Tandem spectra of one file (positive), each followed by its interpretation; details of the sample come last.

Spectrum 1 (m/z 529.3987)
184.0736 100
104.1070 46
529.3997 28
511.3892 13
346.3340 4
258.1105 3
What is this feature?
Mass differences fit H2O to 511.3892. Tentative formulas, best first: C32H53N2O4+ (score 0.73, explains 89%); C25H58N2O7P+ (score 0.24, explains 96%). If right, neutral C32H52N2O4, [M+H]+. Under C32H53N2O4+: fragments: 511.3892 C32H51N2O3+, 104.1070 C5H14NO+. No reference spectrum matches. Eluted at 462 s.

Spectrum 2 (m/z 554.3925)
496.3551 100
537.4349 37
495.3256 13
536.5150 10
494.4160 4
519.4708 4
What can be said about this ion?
Best ion formula, uncertain: C26H57N3O7P+. A better scan would help confirm this. Eluted at 463 s.

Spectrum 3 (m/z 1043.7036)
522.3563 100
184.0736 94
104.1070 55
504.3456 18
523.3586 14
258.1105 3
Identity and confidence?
Composition C52H105N2O14P2+; not identified further. Likely class: Glycerophospholipids. Eluted at 469 s.
Peak formulas, by exact mass: 184.0736 C5H15NO4P+ | 104.1070 C5H14NO+

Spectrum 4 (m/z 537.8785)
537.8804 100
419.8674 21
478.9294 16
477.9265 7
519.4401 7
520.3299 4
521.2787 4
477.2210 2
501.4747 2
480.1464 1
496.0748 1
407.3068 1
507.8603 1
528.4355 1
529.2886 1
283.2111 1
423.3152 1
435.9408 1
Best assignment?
Likely inorganic or metal-containing ion. A better scan would help confirm this. Eluted at 471 s.

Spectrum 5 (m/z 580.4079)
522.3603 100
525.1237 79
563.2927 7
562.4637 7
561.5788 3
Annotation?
Best ion formula, uncertain: C28H59N3O7P+. A better scan would help confirm this. Eluted at 472 s.

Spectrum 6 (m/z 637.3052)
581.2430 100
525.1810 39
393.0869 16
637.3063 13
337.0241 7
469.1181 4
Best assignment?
Best ion formula, uncertain: C33H51O8P2+. This ion alone may not settle the call. Eluted at 475 s.
Peak formulas, by exact mass: 637.3063 precursor | 581.2430 C29H43O8P2+ | 525.1810 C25H35O8P2+ | 469.1181 C21H27O8P2+ | 393.0869 C15H23O8P2+ | 337.0241 C11H15O8P2+

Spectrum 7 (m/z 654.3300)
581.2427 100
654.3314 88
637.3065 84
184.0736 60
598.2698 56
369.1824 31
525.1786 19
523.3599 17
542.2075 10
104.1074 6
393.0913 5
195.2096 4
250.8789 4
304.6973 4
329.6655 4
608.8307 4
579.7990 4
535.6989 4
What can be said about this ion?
Best ion formula, uncertain: C33H54NO8P2+. A better scan would help confirm this. Eluted at 475 s.
Peak formulas, by exact mass: 654.3314 precursor | 637.3065 C33H51O8P2+ | 598.2698 C29H46NO8P2+ | 581.2427 C29H43O8P2+ | 542.2075 C25H38NO8P2+ | 525.1786 C25H35O8P2+ | 369.1824 C19H30O5P+ | 184.0736 C5H15NO4P+

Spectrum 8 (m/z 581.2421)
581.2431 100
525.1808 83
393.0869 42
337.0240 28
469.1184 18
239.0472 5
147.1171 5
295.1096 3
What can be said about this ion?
Mass differences fit C4H8 to 525.1808. Fragments with one fitting formula: 147.1171 C11H15+. Tentative formulas, best first: C29H43O8P2+ (score 0.27, explains 100%). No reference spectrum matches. Eluted at 481 s.

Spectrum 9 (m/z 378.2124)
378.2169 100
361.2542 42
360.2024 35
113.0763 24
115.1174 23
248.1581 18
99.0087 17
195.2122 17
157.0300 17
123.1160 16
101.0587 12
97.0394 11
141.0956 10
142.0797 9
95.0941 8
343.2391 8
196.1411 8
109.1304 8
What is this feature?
Mass differences fit H2O to 360.2024. Fragments with one fitting formula: 97.0394 C4H5N2O+. Formula: undetermined. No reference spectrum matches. Eluted at 489 s.

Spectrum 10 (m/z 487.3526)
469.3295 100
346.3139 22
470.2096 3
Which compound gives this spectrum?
Best ion formula, uncertain: C29H47N2O4+. A better scan would help confirm this. Much of the strong signal is not assigned to this ion. Eluted at 489 s.

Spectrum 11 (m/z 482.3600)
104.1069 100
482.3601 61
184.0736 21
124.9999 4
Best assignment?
Probably LPC O-16:0, C24H52NO6P, as [M+H]+. Eluted at 495 s.
Peak formulas, by exact mass: 482.3601 precursor | 184.0736 C5H15NO4P+ | 124.9999 C2H6O4P+ | 104.1069 C5H14NO+

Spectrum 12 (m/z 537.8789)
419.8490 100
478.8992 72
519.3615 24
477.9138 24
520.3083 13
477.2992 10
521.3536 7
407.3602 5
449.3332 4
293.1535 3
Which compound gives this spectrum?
Likely inorganic or metal-containing ion. A better scan would help confirm this. Eluted at 499 s.

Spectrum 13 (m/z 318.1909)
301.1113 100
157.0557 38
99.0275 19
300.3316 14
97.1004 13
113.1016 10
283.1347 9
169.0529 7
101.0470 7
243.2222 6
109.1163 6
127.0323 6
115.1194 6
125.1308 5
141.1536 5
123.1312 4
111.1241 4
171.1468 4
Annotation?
Composition C15H28NO6+; not identified further. A better scan would help confirm this. Much of the strong signal is not assigned to this ion. Eluted at 507 s.

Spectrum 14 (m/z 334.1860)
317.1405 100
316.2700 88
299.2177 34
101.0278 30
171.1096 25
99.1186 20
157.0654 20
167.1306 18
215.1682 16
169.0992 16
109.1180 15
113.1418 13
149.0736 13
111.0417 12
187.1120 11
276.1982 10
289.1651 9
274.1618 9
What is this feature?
Best ion formula, uncertain: C15H28NO7+. A better scan would help confirm this. Eluted at 513 s.

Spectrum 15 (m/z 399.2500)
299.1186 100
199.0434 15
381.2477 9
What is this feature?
Composition C18H40O7P+; not identified further. A better scan would help confirm this. Much of the strong signal is not assigned to this ion. Eluted at 520 s.

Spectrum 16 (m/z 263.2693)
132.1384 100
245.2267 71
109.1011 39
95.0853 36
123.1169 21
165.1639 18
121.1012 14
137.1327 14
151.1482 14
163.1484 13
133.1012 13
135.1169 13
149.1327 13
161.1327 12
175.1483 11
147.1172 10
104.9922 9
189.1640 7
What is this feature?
Best ion formula, uncertain: C14H35N2O2+. A better scan would help confirm this. Eluted at 520 s.
Peak formulas, by exact mass: 137.1327 C10H17+ | 135.1169 C10H15+ | 132.1384 C7H18NO+ | 123.1169 C9H15+ | 121.1012 C9H13+ | 109.1011 C8H13+ | 95.0853 C7H11+

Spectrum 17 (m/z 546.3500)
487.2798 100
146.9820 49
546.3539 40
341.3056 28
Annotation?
Probably LPC 18:0, C26H54NO7P, as [M+Na]+. Eluted at 528 s.
Peak formulas, by exact mass: 546.3539 precursor | 487.2798 C23H45NaO7P+ | 341.3056 C21H41O3+ | 146.9820 C2H5NaO4P+

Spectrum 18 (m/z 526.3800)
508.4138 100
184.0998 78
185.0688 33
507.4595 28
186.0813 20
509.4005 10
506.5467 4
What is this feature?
Best ion formula, uncertain: C26H55NO7P+. The selected precursor is its M+2 isotope peak. Eluted at 530 s.

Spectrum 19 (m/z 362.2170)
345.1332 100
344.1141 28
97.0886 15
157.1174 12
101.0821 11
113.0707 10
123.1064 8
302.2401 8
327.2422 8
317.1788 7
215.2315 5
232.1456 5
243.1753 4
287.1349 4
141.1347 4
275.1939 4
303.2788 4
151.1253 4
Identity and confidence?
Composition C17H32NO7+; not identified further. A better scan would help confirm this. Eluted at 535 s.

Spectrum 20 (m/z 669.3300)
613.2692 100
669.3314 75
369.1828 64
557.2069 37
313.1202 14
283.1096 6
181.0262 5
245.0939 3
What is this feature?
Mass differences fit C4H8 to 613.2692. Tentative formulas, best first: C34H55O9P2+ (score 0.14, explains 100%). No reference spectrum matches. Eluted at 535 s.

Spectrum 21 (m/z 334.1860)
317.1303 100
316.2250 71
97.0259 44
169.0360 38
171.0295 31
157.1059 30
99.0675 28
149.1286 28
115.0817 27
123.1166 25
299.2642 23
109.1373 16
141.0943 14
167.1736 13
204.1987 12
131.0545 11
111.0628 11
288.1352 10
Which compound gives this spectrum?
Fragments with one fitting formula: 149.1286 C6H17N2O2+, 123.1166 C9H15+. Formula: undetermined. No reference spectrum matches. Eluted at 538 s.

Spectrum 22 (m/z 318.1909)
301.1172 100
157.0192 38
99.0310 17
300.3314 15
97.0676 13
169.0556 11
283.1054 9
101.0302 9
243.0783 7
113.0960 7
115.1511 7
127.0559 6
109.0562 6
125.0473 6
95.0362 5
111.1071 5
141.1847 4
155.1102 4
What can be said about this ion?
Composition C15H28NO6+; not identified further. A better scan would help confirm this. Much of the strong signal is not assigned to this ion. Eluted at 539 s.

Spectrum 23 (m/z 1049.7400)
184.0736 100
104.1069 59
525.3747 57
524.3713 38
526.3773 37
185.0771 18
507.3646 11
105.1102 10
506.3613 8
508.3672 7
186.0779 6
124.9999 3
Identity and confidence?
Best ion formula, uncertain: C52H109N2O14P2+. The selected precursor is its M+2 isotope peak. Eluted at 551 s.

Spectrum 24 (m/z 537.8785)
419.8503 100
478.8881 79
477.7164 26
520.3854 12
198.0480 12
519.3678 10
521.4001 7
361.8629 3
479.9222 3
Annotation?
Likely inorganic or metal-containing ion. A better scan would help confirm this. Eluted at 552 s.

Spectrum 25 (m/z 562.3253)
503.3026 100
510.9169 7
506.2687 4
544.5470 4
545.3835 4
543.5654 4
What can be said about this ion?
Best ion formula, uncertain: C26H54KNO7P+. A better scan would help confirm this. Much of the strong signal is not assigned to this ion. Eluted at 554 s.

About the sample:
Acquired on: LTQ Velos ETD
Preparation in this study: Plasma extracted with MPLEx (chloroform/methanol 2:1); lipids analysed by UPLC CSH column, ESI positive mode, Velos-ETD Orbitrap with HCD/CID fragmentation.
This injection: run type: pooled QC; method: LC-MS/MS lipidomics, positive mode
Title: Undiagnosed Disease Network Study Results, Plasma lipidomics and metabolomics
